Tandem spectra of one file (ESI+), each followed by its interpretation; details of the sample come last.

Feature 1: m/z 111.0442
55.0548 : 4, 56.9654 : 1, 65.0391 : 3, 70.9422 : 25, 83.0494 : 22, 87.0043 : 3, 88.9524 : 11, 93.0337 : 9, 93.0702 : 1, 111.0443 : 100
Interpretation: Ion formula C6H7O2+; adduct and structure open. RT 2.1 min.

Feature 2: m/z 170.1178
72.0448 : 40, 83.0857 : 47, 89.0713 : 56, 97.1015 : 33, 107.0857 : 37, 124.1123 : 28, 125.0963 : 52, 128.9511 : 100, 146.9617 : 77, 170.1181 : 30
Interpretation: Ion formula C9H16NO2+; adduct and structure open. (p = 0.90). RT 2.6 min.
Annotated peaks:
  72.0448 C3H6NO+ (loss of C6H10O)
  83.0857 C6H11+ (loss of C3H5NO2)
  97.1015 C7H13+ (loss of C2H3NO2)
  107.0857 C8H11+ (loss of CH5NO2)
  124.1123 C8H14N+ (loss of CH2O2)
  125.0963 C8H13O+ (loss of CH3NO)
  170.1181 C9H16NO2+ (precursor)

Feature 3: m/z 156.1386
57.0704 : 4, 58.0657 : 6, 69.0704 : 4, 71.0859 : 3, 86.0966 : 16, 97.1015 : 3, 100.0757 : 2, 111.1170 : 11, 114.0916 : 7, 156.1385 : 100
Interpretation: Probably FA 9:1 amide, C9H17NO, as [M+H]+. (p = 0.77). RT 2.4 min.
Annotated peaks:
  57.0704 C4H9+ (loss of C5H9NO)
  58.0657 C3H8N+ (loss of C6H10O)
  69.0704 C5H9+ (loss of C4H9NO)
  71.0859 C5H11+ (loss of C4H7NO)
  86.0966 C5H12N+ (loss of C4H6O)
  97.1015 C7H13+ (loss of C2H5NO)
  100.0757 C5H10NO+ (loss of C4H8)
  111.1170 C8H15+ (loss of CH3NO)
  114.0916 C6H12NO+ (loss of C3H6)
  156.1385 C9H18NO+ (precursor)

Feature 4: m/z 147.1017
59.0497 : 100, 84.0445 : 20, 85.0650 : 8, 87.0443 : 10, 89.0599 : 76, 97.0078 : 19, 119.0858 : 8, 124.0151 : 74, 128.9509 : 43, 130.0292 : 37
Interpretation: C7H15O3+; most likely C7H14O3 as [M+H]+. No structure assigned. RT 2.0 min.

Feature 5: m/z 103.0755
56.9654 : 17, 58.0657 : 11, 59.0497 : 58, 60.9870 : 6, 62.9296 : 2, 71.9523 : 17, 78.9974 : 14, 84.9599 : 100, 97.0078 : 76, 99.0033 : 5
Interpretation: Ion formula C5H11O2+; adduct and structure open. Much of the strong signal is not assigned to this ion. RT 2.0 min.

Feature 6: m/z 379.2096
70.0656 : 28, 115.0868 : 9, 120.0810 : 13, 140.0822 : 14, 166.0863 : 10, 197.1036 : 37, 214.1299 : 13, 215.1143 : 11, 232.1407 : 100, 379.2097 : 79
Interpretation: Likely Gly-Arg-Phe, NCC(=O)NC(CCCN=C(N)N)C(=O)NC(Cc1ccccc1)C(=O)O or a close isomer (C17H26N6O4, [M+H]+). (p = 0.72). RT 2.1 min.
Annotated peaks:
  70.0656 C4H8N+
  115.0868 C5H11N2O+
  120.0810 C8H10N+
  140.0822 C6H10N3O+
  166.0863 C9H12NO2+
  197.1036 C8H13N4O2+
  214.1299 C8H16N5O2+
  215.1143 C8H15N4O3+
  232.1407 C8H18N5O3+
  379.2097 C17H27N6O4+ (precursor)
Chance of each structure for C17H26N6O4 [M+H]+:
  0.72 Gly-Arg-Phe, NCC(=O)NC(CCCN=C(N)N)C(=O)NC(Cc1ccccc1)C(=O)O
  0.28 not listed

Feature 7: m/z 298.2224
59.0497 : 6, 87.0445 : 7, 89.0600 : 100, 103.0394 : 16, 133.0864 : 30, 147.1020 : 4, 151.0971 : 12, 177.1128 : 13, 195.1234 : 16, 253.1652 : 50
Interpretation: Ion formula probably C13H32NO6+. (p = 0.57). RT 1.8 min.
Annotated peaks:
  59.0497 C3H7O+
  87.0445 C4H7O2+
  89.0600 C4H9O2+
  103.0394 C4H7O3+
  133.0864 C6H13O3+
  151.0971 C6H15O4+
  195.1234 C8H19O5+
  253.1652 C11H25O6+ (loss of C2H7N)

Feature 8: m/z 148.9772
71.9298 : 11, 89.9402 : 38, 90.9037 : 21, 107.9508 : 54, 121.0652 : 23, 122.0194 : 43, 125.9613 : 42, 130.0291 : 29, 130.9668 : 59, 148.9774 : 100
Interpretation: Reads as inorganic or metal-containing ion. (p = 0.80). RT 2.0 min.

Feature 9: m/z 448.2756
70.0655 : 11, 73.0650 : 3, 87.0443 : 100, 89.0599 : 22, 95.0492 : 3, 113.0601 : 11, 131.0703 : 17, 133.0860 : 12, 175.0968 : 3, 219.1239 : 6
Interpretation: Ion formula probably C18H42NO11+. (p = 0.66). RT 2.5 min.
Annotated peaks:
  87.0443 C4H7O2+
  89.0599 C4H9O2+
  113.0601 C6H9O2+
  131.0703 C6H11O3+
  133.0860 C6H13O3+
  219.1239 C10H19O5+

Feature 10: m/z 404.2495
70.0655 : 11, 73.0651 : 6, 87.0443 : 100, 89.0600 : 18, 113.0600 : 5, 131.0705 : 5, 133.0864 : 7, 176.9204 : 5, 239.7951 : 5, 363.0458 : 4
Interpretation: Small ions: 133.0864 C6H13O3+, 131.0705 C6H11O3+, 113.0600 C6H9O2+, 89.0600 C4H9O2+, 87.0443 C4H7O2+, 73.0651 C4H9O+, 70.0655 C4H8N+. Often a marker: 89.0600 (polyethylene glycol unit); isomers are possible. RT 2.4 min.

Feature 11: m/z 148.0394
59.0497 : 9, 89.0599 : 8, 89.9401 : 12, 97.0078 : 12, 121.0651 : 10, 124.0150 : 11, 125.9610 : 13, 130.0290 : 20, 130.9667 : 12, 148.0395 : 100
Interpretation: C8H6NO2+; most likely C8H5NO2 as [M+H]+. No structure assigned. RT 2.1 min.

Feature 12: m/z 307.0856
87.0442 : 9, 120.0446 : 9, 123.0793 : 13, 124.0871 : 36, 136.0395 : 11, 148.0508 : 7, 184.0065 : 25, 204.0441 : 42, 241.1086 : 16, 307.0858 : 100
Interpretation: [M+H]+ of C13H14N4O3S, probably Cc1cc(C)nc(NS(=O)(=O)c2ccc(NC=O)cc2)n1. (p = 0.73). RT 2.4 min.
Annotated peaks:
  87.0442 C4H7O2+
  120.0446 C7H6NO+ (piece *c1ccc(NC=O)cc1)
  123.0793 C6H9N3+•
  124.0871 C6H10N3+ (piece *Nc1nc(C)cc(C)n1)
  136.0395 C7H6NO2+
  148.0508 C7H6N3O+
  184.0065 C7H6NO3S+ (piece *S(=O)(=O)c1ccc(NC=O)cc1)
  204.0441 C6H10N3O3S+
  241.1086 C13H13N4O+ (loss of H2O2S)
  307.0858 C13H15N4O3S+ (precursor)
Chance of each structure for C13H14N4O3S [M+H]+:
  0.73 Cc1cc(C)nc(NS(=O)(=O)c2ccc(NC=O)cc2)n1
  0.27 not listed

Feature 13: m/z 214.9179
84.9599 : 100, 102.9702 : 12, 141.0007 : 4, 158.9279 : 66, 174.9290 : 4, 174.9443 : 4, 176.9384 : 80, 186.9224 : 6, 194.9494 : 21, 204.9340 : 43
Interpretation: Reads as inorganic or metal-containing ion. (p = 0.80). RT 2.5 min.

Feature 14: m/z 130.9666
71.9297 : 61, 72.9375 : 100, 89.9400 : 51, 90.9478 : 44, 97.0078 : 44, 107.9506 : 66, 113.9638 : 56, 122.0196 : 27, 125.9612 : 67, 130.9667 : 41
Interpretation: Likely iron adduct ion: FeC2H5NO2+. (p = 0.97). RT 2.1 min.

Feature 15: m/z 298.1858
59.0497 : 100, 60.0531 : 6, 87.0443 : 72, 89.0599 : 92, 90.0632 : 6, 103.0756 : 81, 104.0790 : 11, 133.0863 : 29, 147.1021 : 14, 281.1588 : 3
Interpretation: Ion formula probably C12H28NO7+. (p = 0.57). RT 2.4 min.
Annotated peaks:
  59.0497 C3H7O+
  87.0443 C4H7O2+
  89.0599 C4H9O2+
  103.0756 C5H11O2+
  133.0863 C6H13O3+
  147.1021 C7H15O3+
Chance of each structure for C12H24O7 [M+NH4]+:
  0.10 O=CCOCCOCCOCCOCCOCCO
  0.04 COCCOCCOCCOCCOCC(=O)OC
  0.86 not listed

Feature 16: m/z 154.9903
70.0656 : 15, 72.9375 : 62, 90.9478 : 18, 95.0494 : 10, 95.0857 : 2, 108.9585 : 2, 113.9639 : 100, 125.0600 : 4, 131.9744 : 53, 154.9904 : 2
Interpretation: Reads as inorganic or metal-containing ion. (p = 0.80). RT 2.1 min.

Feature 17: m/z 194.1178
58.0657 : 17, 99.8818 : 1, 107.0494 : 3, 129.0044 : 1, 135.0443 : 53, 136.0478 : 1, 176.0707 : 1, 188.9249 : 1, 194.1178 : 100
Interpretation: [M]+ of C11H16NO2; best candidate, uncertain: (4-carboxyphenyl)methyl-trimethylazanium, C[N+](C)(C)Cc1ccc(C(=O)O)cc1. (p = 0.58). RT 1.7 min.
Annotated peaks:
  58.0657 C3H8N+
  107.0494 C7H7O+ (loss of C4H9NO)
  135.0443 C8H7O2+ (loss of C3H9N)
  194.1178 C11H16NO2+ (precursor)
Chance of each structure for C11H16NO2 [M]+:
  0.58 (4-carboxyphenyl)methyl-trimethylazanium, C[N+](C)(C)Cc1ccc(C(=O)O)cc1
  0.06 (3-carboxyphenyl)methyl-trimethylazanium, C[N+](C)(C)Cc1cccc(C(=O)O)c1
  0.36 not listed

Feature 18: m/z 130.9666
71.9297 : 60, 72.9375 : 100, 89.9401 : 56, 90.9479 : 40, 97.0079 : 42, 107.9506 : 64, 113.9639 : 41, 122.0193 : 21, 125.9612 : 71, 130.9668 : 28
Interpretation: Likely iron adduct ion: FeC2H5NO2+. (p = 0.97). RT 1.6 min.

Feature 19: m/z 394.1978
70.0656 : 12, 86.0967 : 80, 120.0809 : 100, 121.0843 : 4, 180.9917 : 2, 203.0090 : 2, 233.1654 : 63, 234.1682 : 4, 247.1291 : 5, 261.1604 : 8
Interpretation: Tentatively Ile-Phe-Asp, CCC(C)C(N)C(=O)NC(Cc1ccccc1)C(=O)NC(CC(=O)O)C(=O)O or a related isomer (C19H27N3O6, [M+H]+). (p = 0.51). RT 2.2 min.
Annotated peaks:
  70.0656 C4H8N+
  86.0967 C5H12N+
  120.0809 C8H10N+
  233.1654 C14H21N2O+
  247.1291 C10H19N2O5+
  261.1604 C15H21N2O2+
Chance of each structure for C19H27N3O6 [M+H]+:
  0.51 Ile-Phe-Asp, CCC(C)C(N)C(=O)NC(Cc1ccccc1)C(=O)NC(CC(=O)O)C(=O)O
  0.09 Leu-Phe-Asp, CC(C)CC(N)C(=O)NC(Cc1ccccc1)C(=O)NC(CC(=O)O)C(=O)O
  0.40 not listed

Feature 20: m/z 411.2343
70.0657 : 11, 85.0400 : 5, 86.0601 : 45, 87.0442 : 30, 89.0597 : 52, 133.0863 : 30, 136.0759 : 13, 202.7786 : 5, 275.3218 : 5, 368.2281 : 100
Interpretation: Precursor loses HNCO to 368.2281. Tentative formulas, best first: C17H35N2O9+ (score 0.67, explains 91%). Under C17H35N2O9+: peaks explained: 368.2281 C16H34NO8+, 136.0759 C8H10NO+, 133.0863 C6H13O3+, 89.0597 C4H9O2+, 87.0442 C4H7O2+, 86.0601 C4H8NO+, 85.0400 C3H5N2O+, 70.0657 C4H8N+. RT 2.3 min.

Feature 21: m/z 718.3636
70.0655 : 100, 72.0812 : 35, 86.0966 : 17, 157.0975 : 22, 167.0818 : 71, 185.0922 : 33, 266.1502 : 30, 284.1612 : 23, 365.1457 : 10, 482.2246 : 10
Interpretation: C30H52N7O13+; most likely C30H51N7O13 as [M+H]+. No structure assigned. (p = 0.81). RT 2.3 min.
Annotated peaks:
  70.0655 C4H8N+
  72.0812 C4H10N+
  86.0966 C5H12N+
  157.0975 C7H13N2O2+
  167.0818 C8H11N2O2+
  185.0922 C8H13N2O3+
  266.1502 C13H20N3O3+
  284.1612 C13H22N3O4+

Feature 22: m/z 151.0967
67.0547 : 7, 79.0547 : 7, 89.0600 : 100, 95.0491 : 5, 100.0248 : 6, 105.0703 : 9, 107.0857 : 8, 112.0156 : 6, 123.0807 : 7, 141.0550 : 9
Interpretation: Tentatively Triethylene glycol, OCCOCCOCCO or a related isomer (C6H14O4, [M+H]+). Likely class: Organooxygen compounds. (p = 0.52). RT 1.9 min.
Annotated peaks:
  67.0547 C5H7+ (loss of CH8O4)
  79.0547 C6H7+ (loss of H8O4)
  89.0600 C4H9O2+ (loss of C2H6O2)
Chance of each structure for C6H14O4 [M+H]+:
  0.47 Triethylene glycol, OCCOCCOCCO
  0.53 not listed

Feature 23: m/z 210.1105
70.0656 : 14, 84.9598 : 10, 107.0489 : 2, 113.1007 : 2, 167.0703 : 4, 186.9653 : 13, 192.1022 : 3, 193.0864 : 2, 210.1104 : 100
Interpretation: Ion formula probably C9H17NNaO3+. Another ion of the same compound would help confirm this. RT 2.5 min.

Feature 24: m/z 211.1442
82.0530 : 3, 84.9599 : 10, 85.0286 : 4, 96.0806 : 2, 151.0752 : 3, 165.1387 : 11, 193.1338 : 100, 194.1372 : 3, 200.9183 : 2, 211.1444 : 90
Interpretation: [M+H]+ of C11H18N2O2; best candidate, uncertain: 8-(1H-imidazol-5-yl)octanoic acid, O=C(O)CCCCCCCc1cnc[nH]1. (p = 0.54). RT 2.0 min.
Annotated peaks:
  85.0286 C4H5O2+
  165.1387 C10H17N2+ (loss of CH2O2)
  193.1338 C11H17N2O+ (loss of H2O)
  211.1444 C11H19N2O2+ (precursor)
Chance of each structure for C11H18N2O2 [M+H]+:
  0.54 8-(1H-imidazol-5-yl)octanoic acid, O=C(O)CCCCCCCc1cnc[nH]1
  0.46 not listed

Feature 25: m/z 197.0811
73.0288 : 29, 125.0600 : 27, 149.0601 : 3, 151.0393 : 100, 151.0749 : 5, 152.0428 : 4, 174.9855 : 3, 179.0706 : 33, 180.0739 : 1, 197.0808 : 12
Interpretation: [M+H]+ of C10H12O4; best candidate, uncertain: beta-Hydroxypropiovanillone, COc1cc(C(=O)CCO)ccc1O. (p = 0.57). RT 2.1 min.
Annotated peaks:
  73.0288 C3H5O2+
  125.0600 C7H9O2+ (loss of C3H4O2)
  151.0393 C8H7O3+ (loss of C2H6O)
  151.0749 C9H11O2+ (loss of CH2O2)
  179.0706 C10H11O3+ (loss of H2O)
  197.0808 C10H13O4+ (precursor)
Chance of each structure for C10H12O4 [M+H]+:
  0.57 beta-Hydroxypropiovanillone, COc1cc(C(=O)CCO)ccc1O
  0.03 3-hydroxy-1-(3-hydroxy-4-methoxyphenyl)propan-1-one, COc1ccc(C(=O)CCO)cc1O
  0.40 not listed

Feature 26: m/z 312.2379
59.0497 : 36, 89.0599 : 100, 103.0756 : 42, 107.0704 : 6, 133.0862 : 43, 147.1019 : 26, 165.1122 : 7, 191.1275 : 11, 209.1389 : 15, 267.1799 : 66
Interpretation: C14H34NO6+; most likely C14H30O6 as [M+NH4]+. No structure assigned. A better scan would help confirm this. (p = 0.74). RT 2.4 min.
Annotated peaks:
  59.0497 C3H7O+
  89.0599 C4H9O2+
  103.0756 C5H11O2+
  107.0704 C4H11O3+
  133.0862 C6H13O3+
  147.1019 C7H15O3+
  165.1122 C7H17O4+
  209.1389 C9H21O5+
  267.1799 C12H27O6+ (loss of C2H7N)

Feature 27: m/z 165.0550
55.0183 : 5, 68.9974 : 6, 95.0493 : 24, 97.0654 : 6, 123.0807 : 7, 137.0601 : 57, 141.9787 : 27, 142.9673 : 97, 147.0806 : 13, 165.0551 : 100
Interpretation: Ion formula probably C9H9O3+. RT 1.7 min.

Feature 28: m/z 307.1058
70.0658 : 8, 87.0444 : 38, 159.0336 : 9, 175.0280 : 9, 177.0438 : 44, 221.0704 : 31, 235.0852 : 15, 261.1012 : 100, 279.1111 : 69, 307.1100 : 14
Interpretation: Reads as metal adduct ion. (p = 0.57). RT 2.0 min.

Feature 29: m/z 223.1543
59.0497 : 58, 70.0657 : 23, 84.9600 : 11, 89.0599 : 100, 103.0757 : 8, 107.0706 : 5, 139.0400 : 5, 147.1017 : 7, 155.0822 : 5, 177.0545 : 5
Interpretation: Small ions: 147.1017 C7H15O3+, 107.0706 C4H11O3+, 103.0757 C5H11O2+, 89.0599 C4H9O2+, 70.0657 C4H8N+, 59.0497 C3H7O+. Often a marker: 89.0599 (polyethylene glycol unit), 70.0657 (proline immonium); isomers are possible. RT 1.9 min.

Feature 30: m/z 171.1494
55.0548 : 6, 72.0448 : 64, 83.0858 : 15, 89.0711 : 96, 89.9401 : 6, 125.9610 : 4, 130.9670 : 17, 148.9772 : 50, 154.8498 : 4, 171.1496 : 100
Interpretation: [M+H]+ of C9H18N2O; best candidate, uncertain: 3-Cyclohexyl-1,1-dimethylurea, CN(C)C(=O)NC1CCCCC1. (p = 0.58). RT 1.9 min.
Annotated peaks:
  55.0548 C4H7+
  72.0448 C3H6NO+ (loss of C6H13N)
  83.0858 C6H11+ (loss of C3H8N2O)
  89.0711 C3H9N2O+ (loss of C6H10)
  171.1496 C9H19N2O+ (precursor)
Chance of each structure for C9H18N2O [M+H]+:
  0.58 3-Cyclohexyl-1,1-dimethylurea, CN(C)C(=O)NC1CCCCC1
  0.42 not listed

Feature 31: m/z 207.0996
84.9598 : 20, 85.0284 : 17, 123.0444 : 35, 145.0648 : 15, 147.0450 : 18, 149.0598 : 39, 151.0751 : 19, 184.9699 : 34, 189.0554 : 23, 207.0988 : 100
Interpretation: Ion formula probably C10H16NaO3+. Another ion of the same compound would help confirm this. RT 2.1 min.

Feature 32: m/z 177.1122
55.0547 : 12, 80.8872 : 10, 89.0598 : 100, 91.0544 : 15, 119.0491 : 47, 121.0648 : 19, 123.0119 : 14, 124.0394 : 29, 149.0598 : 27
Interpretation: Ion formula C8H17O4+; adduct and structure open. RT 2.5 min.

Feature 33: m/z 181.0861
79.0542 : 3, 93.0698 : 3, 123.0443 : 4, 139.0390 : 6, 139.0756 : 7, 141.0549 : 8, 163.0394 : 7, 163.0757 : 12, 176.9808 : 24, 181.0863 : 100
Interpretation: C10H13O3+; most likely C10H12O3 as [M+H]+. No structure assigned. (p = 0.78). RT 2.2 min.
Annotated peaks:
  79.0542 C6H7+
  93.0698 C7H9+ (loss of C3H4O3)
  123.0443 C7H7O2+ (loss of C3H6O)
  139.0390 C7H7O3+ (loss of C3H6)
  139.0756 C8H11O2+ (loss of C2H2O)
  141.0549 C7H9O3+ (loss of C3H4)
  163.0757 C10H11O2+ (loss of H2O)
  181.0863 C10H13O3+ (precursor)

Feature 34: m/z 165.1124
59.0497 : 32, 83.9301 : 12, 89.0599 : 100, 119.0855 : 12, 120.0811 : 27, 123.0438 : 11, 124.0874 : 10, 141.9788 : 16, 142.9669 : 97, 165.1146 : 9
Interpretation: Small ions: 124.0874 C6H10N3+, 120.0811 C8H10N+, 89.0599 C4H9O2+, 59.0497 C3H7O+. Often a marker: 120.0811 (phenylalanine immonium), 89.0599 (polyethylene glycol unit); isomers are possible. RT 2.0 min.

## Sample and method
Species: Homo sapiens
MS platform: Q Exactive
Material: saliva
Time: 10:00 h
Extract: 80% methanol
Dataset: SEED - Saliva Dataset
